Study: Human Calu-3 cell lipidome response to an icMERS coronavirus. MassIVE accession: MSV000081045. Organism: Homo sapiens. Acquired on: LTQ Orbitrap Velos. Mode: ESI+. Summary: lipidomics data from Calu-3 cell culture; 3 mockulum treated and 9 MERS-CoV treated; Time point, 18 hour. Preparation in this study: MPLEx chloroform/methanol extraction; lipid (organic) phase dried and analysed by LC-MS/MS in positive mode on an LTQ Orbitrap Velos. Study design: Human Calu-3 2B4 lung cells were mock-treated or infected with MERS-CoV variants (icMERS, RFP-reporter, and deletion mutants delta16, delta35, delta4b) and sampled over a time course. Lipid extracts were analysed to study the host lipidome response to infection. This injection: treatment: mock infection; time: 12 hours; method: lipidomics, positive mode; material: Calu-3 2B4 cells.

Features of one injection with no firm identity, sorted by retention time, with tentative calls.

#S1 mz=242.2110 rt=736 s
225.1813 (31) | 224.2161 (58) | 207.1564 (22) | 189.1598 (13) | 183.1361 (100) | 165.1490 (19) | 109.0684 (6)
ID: Tentative composition C14H28NO2+.

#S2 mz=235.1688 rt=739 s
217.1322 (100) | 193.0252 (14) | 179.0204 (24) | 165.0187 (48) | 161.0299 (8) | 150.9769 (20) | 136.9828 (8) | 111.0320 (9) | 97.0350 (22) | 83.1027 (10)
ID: Composition C15H23O2+; not identified further. This scan alone may not settle the call. Some main peaks are unassigned, so the spectrum may be mixed.

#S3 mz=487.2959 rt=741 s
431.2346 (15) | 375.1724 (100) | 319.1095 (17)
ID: Tentatively CC(C)(C)c1cc2c(c(C(C)(C)C)c1)OP(=O)(O)Oc1c(cc(C(C)(C)C)cc1C(C)(C)C)C2 (C29H43O4P, [M+H]+).
Chance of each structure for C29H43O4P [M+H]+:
- CC(C)(C)c1cc2c(c(C(C)(C)C)c1)OP(=O)(O)Oc1c(cc(C(C)(C)C)cc1C(C)(C)C)C2 53%
- CC(C)(C)c1ccc2c(C(C)(C)C)c1Cc1c(C(C)(C)C)ccc(c1C(C)(C)C)OP(=O)(O)O2 4%
- COP1(=O)Oc2c(cc(C(C)(C)C)cc2C(C)(C)C)-c2cc(C(C)(C)C)cc(C(C)(C)C)c2O1 4%
- CC(C)(C)c1cc2c(c(C(C)(C)C)c1)Cc1c(cc(C(C)(C)C)cc1C(C)(C)C)OP(=O)(O)O2 4%
- something else 35%
Fragment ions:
- 319.1095 C17H20O4P+
- 375.1724 C21H28O4P+
- 431.2346 C25H36O4P+ (C4H8 lost)

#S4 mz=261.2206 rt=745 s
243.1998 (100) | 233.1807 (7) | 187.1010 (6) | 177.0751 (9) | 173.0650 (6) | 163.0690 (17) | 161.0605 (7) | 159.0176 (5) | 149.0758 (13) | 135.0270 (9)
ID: Composition C18H29O+; not identified further. This scan alone may not settle the call. Some main peaks are unassigned, so the spectrum may be mixed.

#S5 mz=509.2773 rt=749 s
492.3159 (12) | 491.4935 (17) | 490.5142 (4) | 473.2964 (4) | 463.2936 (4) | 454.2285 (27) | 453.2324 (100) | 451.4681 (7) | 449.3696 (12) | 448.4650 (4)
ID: Composition C29H43NaO4P+; not identified further. This ion alone may not settle the call.

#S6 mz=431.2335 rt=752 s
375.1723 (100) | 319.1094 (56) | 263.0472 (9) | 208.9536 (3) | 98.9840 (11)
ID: Tentative formulas, best first: C25H36O4P+ 0.37. Losses from the precursor: C4H8 to 375.1723.

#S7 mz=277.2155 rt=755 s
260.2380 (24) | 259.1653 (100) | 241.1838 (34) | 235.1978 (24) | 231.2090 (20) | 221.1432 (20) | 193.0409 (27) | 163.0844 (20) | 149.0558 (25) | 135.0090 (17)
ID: Tentative composition C18H29O2+. Some main peaks are unassigned, so the spectrum may be mixed.

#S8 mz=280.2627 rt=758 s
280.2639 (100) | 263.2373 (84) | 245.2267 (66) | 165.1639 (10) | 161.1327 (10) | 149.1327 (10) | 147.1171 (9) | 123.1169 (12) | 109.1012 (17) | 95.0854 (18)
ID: A weak lead: FA 18:2 amide, C18H33NO, [M+H]+.
Fragment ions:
- 95.0854 C7H11+
- 109.1012 C8H13+
- 123.1169 C9H15+
- 147.1171 C11H15+
- 149.1327 C11H17+
- 165.1639 C12H21+
- 245.2267 C18H29+ (H2O + NH3 lost)
- 263.2373 C18H31O+ (NH3 lost)
- 280.2639 precursor
